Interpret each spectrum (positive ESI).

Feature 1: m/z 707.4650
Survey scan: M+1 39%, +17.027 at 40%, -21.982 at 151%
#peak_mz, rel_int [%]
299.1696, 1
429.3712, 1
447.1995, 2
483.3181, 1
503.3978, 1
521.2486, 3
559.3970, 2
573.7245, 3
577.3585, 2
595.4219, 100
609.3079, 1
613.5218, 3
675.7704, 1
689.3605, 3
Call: Best ion formula, uncertain: C38H69NaO8P+. This ion alone may not settle the call. Observed at 39.4 min. Energy setting: 35.

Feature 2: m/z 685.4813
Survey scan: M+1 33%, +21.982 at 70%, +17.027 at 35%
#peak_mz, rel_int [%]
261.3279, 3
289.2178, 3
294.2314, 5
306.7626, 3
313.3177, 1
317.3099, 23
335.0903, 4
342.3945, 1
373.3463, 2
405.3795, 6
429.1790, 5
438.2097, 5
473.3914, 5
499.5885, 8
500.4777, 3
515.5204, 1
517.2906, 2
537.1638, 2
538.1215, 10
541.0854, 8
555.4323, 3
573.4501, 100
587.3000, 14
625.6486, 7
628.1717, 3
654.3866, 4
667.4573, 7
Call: A weak lead: PA 35:3, C38H69O8P, [M+H]+. This scan alone may not settle the call. Observed at 39.4 min. Energy setting: 35.
Annotated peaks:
- 573.4501: C36H61O5+

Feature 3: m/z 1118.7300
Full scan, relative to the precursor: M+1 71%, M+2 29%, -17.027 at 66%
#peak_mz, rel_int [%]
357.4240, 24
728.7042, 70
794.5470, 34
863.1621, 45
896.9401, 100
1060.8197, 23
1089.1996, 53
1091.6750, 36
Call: Best ion formula, uncertain: C60H96N9O11+. This ion alone may not settle the call. Much of the strong signal is not assigned to this ion. Observed at 39.4 min. Energy setting: 35.

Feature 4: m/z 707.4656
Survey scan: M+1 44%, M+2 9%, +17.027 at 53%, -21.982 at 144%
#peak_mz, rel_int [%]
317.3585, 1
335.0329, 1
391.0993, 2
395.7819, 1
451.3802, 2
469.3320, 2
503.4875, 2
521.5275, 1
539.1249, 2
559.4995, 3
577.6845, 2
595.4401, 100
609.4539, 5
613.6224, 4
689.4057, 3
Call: A weak lead: PA 35:3, C38H69O8P, [M+Na]+. This ion alone may not settle the call. Observed at 39.4 min. Energy setting: 35.
Annotated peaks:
- 595.4401: C38H59O5+

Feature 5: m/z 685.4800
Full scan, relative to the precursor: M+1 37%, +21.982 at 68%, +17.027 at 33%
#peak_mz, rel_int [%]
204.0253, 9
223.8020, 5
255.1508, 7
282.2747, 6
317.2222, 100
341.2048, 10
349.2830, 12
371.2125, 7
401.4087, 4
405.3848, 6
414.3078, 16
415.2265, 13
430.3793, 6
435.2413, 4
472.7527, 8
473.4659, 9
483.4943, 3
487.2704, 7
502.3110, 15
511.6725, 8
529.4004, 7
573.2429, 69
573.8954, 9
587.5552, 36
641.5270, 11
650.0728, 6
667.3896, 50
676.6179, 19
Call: Best ion formula, uncertain: C38H70O8P+. This scan alone may not settle the call. Much of the strong signal is not assigned to this ion. Observed at 39.4 min. Energy setting: 35.

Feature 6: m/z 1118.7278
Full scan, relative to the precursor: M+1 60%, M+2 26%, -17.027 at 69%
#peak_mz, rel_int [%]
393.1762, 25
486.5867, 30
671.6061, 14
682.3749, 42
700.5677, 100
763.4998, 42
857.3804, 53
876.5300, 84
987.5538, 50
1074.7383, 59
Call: Best ion formula, uncertain: C60H96N9O11+. This ion alone may not settle the call. Observed at 39.4 min. Energy setting: 35.
Annotated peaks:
- 1074.7383: C59H96N9O9+ (loss of CO2)

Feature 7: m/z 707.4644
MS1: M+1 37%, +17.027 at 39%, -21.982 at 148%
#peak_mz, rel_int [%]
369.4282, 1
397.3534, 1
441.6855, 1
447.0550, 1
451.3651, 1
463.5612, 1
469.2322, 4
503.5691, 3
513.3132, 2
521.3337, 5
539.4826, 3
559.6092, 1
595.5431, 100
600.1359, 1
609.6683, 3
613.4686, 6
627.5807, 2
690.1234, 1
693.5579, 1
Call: Best ion formula, uncertain: C38H69NaO8P+. This ion alone may not settle the call. Much of the strong signal is not assigned to this ion. Observed at 39.4 min. Energy setting: 35.

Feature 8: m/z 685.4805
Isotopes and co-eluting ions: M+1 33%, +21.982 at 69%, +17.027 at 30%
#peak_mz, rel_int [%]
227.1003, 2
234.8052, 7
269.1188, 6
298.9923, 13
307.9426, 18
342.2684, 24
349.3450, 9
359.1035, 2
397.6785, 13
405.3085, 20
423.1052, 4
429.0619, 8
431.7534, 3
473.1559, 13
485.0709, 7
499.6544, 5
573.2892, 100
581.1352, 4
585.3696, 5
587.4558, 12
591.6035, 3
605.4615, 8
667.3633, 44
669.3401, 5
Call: Best ion formula, uncertain: C38H70O8P+. This scan alone may not settle the call. Much of the strong signal is not assigned to this ion. Observed at 39.5 min. Energy setting: 35.

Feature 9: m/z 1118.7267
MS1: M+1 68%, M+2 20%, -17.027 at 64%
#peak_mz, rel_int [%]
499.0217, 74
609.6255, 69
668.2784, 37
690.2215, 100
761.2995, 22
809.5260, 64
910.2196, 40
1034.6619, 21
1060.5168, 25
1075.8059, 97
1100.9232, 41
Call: Best ion formula, uncertain: C60H96N9O11+. This ion alone may not settle the call. Much of the strong signal is not assigned to this ion. Observed at 39.5 min. Energy setting: 35.

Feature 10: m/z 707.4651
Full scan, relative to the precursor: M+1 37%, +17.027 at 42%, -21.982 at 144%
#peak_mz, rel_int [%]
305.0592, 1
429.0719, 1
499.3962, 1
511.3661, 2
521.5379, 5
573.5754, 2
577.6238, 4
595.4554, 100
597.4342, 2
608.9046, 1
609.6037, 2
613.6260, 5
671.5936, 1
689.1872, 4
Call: Best ion formula, uncertain: C38H69NaO8P+. This ion alone may not settle the call. Observed at 39.5 min. Energy setting: 35.

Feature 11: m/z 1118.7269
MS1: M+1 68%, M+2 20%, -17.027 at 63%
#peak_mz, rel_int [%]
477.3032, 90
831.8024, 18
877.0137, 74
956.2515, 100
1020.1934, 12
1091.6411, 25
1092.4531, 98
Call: Best ion formula, uncertain: C60H96N9O11+. This ion alone may not settle the call. Much of the strong signal is not assigned to this ion. Observed at 39.5 min. Energy setting: 35.

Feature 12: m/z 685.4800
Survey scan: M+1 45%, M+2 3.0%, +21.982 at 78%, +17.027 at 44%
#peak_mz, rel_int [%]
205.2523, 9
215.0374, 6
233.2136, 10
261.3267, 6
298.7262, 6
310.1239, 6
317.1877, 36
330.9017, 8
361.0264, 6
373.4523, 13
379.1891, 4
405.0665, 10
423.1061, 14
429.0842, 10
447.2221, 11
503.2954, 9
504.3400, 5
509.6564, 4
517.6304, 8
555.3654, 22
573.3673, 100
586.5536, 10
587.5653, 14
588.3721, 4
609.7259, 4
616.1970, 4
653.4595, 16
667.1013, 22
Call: Best ion formula, uncertain: C38H70O8P+. This scan alone may not settle the call. Much of the strong signal is not assigned to this ion. Observed at 39.5 min. Energy setting: 35.

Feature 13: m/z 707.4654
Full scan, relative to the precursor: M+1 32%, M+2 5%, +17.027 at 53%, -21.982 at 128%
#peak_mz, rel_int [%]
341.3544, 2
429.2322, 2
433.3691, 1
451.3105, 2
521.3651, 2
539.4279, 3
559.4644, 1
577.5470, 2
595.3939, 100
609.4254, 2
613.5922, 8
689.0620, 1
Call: Best ion formula, uncertain: C38H69NaO8P+. This ion alone may not settle the call. Observed at 39.5 min. Energy setting: 35.

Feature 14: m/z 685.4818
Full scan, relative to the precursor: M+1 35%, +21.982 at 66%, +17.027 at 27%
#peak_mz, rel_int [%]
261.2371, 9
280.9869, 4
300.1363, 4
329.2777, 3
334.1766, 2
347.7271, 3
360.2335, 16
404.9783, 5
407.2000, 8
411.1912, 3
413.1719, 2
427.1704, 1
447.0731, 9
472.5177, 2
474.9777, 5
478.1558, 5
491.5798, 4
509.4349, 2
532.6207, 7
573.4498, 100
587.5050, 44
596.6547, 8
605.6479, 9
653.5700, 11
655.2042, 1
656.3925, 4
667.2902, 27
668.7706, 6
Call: A weak lead: PA 35:3, C38H69O8P, [M+H]+. Observed at 39.5 min. Energy setting: 35.
Annotated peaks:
- 587.5050: C38H67O4+ (loss of H3PO4)
- 573.4498: C36H61O5+

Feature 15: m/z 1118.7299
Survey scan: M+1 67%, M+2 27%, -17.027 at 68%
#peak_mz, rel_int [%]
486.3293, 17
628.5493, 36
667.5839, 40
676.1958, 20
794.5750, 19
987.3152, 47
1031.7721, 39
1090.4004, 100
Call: Best ion formula, uncertain: C60H96N9O11+. This ion alone may not settle the call. Much of the strong signal is not assigned to this ion. Observed at 39.5 min. Energy setting: 35.

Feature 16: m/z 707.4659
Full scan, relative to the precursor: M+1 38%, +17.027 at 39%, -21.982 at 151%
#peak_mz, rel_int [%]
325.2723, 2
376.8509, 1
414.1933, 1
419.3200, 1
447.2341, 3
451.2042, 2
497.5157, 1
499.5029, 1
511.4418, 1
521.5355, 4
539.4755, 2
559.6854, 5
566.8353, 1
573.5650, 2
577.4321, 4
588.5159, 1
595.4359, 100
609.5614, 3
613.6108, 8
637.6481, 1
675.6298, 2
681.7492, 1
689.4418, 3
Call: A weak lead: PA 35:3, C38H69O8P, [M+Na]+. This ion alone may not settle the call. Observed at 39.6 min. Energy setting: 35.
Annotated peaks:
- 577.4321: C33H63NaO4P+

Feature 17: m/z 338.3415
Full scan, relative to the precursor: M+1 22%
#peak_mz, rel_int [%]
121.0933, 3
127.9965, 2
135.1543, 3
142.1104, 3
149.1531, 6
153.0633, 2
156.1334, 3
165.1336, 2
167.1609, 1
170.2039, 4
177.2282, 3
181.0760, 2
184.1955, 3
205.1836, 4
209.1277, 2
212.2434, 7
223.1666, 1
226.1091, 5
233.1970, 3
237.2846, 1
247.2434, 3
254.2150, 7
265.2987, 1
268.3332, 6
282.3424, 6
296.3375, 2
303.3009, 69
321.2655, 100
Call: Best ion formula, uncertain: C22H44NO+. This scan alone may not settle the call. Much of the strong signal is not assigned to this ion. Observed at 39.6 min. Energy setting: 35.

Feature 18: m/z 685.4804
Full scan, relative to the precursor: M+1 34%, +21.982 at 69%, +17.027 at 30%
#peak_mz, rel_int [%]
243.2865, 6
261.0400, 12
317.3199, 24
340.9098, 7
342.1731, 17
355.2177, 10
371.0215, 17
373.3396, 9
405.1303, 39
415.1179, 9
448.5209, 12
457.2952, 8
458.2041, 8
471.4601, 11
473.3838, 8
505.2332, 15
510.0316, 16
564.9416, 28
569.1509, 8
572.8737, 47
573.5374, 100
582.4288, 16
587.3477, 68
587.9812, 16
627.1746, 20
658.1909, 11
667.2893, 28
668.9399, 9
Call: Best ion formula, uncertain: C38H70O8P+. This scan alone may not settle the call. Much of the strong signal is not assigned to this ion. Observed at 39.6 min. Energy setting: 35.

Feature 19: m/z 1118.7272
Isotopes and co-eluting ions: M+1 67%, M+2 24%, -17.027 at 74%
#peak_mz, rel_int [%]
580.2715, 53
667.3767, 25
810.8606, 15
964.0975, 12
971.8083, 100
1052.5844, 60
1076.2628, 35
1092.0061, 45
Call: Best ion formula, uncertain: C60H96N9O11+. This ion alone may not settle the call. Much of the strong signal is not assigned to this ion. Observed at 39.6 min. Energy setting: 35.

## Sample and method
Organism listed for the study: Brassica oleracea var. capitata
Acquired on: LTQ-FT (Thermo Fisher Scientific)
Sample metadata: organism: Brassica oleracea var. capitata; tissue: leaf; cultivar: Hatukoi
Title: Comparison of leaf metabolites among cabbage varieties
